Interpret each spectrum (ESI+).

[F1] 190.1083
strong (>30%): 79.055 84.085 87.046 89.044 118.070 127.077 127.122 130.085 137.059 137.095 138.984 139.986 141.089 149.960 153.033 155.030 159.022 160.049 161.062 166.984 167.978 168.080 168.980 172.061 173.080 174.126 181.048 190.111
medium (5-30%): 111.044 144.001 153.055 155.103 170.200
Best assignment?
No annotation. tR 85 s.

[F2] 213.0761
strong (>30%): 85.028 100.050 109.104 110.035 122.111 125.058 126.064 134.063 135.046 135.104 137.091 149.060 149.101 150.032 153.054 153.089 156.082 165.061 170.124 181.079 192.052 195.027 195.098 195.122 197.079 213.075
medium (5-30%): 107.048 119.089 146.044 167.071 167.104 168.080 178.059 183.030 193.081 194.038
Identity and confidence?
Tentative composition C10H13O5+. Some main peaks are unassigned, so the spectrum may be mixed. tR 92 s.

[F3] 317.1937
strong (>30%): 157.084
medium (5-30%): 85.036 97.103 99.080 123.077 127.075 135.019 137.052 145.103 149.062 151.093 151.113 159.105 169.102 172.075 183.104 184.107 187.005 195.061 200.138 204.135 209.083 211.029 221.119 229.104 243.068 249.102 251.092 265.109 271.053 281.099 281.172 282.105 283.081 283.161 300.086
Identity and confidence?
Losses from the precursor: 2 H2O to 281.172. Low-mass fragments fit 169.102 C13H13+. tR 89 s.

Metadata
Sample origin: Homo sapiens
Acquired on: maXis
Material: house floor surface swab
Study: Amazon urbanization skin and environmental samples
Accession: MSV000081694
